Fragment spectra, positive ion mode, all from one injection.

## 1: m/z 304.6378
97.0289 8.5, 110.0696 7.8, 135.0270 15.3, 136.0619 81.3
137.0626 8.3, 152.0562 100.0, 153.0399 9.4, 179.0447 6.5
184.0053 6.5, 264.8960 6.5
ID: Fragments with one fitting formula: 97.0289 C5H5O2+. No confident formula. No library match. Retention 2.2 min.

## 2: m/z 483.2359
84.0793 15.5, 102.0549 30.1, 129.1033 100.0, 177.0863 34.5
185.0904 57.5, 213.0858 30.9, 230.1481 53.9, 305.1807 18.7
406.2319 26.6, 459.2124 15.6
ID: Fragments with one fitting formula: 102.0549 C4H8NO2+, 84.0793 C5H10N+. Possible markers: 84.0793 (lysine or pipecolate immonium). No confident formula. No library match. Retention 2.6 min.

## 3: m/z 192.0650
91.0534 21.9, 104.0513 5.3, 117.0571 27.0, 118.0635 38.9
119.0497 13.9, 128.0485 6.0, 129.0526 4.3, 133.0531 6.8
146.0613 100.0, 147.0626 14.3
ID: Ion formula probably C10H10NO3+. This spectrum alone may not be enough to confirm it. Retention 2.8 min.

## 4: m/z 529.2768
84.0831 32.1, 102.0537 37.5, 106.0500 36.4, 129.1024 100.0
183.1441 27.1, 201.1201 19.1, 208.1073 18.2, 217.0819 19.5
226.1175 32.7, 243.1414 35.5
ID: Fragments with one fitting formula: 129.1024 C6H13N2O+, 106.0500 C3H8NO3+, 102.0537 C4H8NO2+. No confident formula. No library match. Retention 3.1 min.

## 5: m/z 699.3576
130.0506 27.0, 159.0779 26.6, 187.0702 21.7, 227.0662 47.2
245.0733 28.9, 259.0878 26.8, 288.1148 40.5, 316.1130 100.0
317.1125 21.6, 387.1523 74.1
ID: No confident formula. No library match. Retention 3.4 min.

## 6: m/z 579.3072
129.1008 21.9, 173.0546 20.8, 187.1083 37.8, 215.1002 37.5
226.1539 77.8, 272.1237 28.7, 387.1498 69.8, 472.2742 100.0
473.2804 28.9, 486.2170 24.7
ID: Fragments with one fitting formula: 173.0546 C6H9N2O4+. No confident formula. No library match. Retention 3.6 min.

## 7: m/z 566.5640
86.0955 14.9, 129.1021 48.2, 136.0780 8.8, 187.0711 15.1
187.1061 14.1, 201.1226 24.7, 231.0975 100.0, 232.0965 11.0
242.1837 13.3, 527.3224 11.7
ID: Fragments with one fitting formula: 129.1021 C6H13N2O+, 86.0955 C5H12N+. No confident formula. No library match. Retention 4.0 min.

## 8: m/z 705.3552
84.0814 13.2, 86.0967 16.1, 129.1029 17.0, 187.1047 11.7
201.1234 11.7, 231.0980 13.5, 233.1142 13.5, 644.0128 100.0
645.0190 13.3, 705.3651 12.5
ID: Fragments with one fitting formula: 86.0967 C5H12N+, 84.0814 C5H10N+. Possible markers: 86.0967 (leucine or isoleucine immonium). No confident formula. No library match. Retention 4.0 min.

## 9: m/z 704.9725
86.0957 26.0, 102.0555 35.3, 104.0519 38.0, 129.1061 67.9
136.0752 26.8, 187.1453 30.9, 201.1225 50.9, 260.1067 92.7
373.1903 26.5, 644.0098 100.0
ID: Fragments with one fitting formula: 102.0555 C4H8NO2+, 86.0957 C5H12N+. Possible markers: 86.0957 (leucine or isoleucine immonium). No confident formula. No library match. Retention 4.8 min.

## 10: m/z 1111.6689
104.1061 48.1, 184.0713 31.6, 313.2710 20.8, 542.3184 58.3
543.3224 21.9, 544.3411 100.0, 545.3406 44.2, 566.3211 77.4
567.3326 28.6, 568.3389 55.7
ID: Fragments with one fitting formula: 104.1061 C5H14NO+. Possible markers: 104.1061 (choline). No confident formula. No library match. Retention 6.5 min.

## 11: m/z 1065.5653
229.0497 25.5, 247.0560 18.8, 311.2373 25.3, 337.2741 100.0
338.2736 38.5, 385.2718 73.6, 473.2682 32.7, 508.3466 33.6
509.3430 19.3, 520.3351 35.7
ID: No confident formula. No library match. Retention 6.5 min.

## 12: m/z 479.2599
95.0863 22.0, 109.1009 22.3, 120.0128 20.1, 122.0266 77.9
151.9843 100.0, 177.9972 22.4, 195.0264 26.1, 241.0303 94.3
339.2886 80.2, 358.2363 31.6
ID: Ion formula C22H43N2O5S2+; adduct and structure open. (p = 0.99). Retention 6.7 min.
Peak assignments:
  m/z 339.2886 C21H39O3+
  m/z 195.0264 C13H7S+
  m/z 177.9972 C5H8NO2S2+
  m/z 122.0266 C3H8NO2S+
  m/z 109.1009 C8H13+

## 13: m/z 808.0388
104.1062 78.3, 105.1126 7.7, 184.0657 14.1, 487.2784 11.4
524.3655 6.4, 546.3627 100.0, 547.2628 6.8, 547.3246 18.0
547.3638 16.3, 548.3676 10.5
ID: Fragments with one fitting formula: 105.1126 C3H13N4+, 104.1062 C5H14NO+. Possible markers: 104.1062 (choline). No confident formula. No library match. Retention 7.4 min.

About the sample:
Sample origin: Mus musculus
Mass spectrometer: maXis
Sample metadata: extract: methanol-water (7:3); method: C18 reverse phase, ESI positive, maXis Impact HD; treatment: gavage of Glycocholic acid; background: antibiotic treated (ampicillin, vancomycin, neomycin, metronidazole); material: jejunum; health: healthy
Data set: Antibiotic Mice All Tissue
MassIVE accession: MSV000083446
